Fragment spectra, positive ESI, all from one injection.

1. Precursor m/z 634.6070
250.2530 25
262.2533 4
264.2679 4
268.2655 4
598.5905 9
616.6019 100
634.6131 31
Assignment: C41H80NO3+; most likely C41H79NO3 as [M+H]+. No structure assigned. Estimated probability 0.99. Eluted at 494 s.
Peak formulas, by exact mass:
- m/z 250.2530 C17H32N+
- m/z 598.5905 C41H76NO+ (loss of 2 H2O)
- m/z 616.6019 C41H78NO2+ (loss of H2O)
- m/z 634.6131 C41H80NO3+ (precursor)

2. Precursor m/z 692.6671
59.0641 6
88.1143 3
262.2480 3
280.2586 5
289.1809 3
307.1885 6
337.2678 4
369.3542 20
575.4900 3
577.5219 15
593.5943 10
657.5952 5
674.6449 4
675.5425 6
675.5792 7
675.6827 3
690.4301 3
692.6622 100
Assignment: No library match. Formula: undetermined. Eluted at 502 s.

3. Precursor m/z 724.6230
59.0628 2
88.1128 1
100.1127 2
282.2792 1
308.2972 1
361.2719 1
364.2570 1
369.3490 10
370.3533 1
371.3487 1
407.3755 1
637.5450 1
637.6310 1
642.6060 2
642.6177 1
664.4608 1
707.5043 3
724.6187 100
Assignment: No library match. Formula: undetermined. Low-mass fragments fit 100.1127 C6H14N+, 88.1128 C5H14N+. Eluted at 525 s.

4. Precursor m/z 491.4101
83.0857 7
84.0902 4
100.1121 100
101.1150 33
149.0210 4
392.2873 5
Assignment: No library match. Formula: undetermined. Low-mass fragments fit 100.1121 C6H14N+, 83.0857 C6H11+. Eluted at 553 s.

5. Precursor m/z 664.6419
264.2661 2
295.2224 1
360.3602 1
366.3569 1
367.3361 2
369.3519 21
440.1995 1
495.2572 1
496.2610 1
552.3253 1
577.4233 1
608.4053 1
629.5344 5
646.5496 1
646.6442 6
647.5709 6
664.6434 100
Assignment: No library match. Candidate ion formulas, none certain: C46H82NO+ (25% of fragment height). Eluted at 556 s.

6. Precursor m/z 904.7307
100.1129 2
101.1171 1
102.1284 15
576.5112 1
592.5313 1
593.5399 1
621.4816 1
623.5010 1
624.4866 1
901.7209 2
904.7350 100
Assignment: Best ion formula, uncertain: C56H99NNaO6+. This ion alone may not settle the call. Estimated probability 0.84. Eluted at 602 s.
Peak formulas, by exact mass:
- m/z 100.1129 C6H14N+
- m/z 102.1284 C6H16N+
- m/z 904.7350 C56H99NNaO6+ (precursor)

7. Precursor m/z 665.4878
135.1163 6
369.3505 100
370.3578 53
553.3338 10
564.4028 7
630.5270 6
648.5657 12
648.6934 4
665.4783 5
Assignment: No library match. Candidate ion formulas, none certain: C41H65N2O5+ (68% of fragment height). Low-mass fragments fit 135.1163 C10H15+. Eluted at 640 s.

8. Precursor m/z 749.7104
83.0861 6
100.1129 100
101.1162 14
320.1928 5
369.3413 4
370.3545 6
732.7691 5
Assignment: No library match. Formula: undetermined. Low-mass fragments fit 100.1129 C6H14N+, 83.0861 C6H11+. Eluted at 641 s.

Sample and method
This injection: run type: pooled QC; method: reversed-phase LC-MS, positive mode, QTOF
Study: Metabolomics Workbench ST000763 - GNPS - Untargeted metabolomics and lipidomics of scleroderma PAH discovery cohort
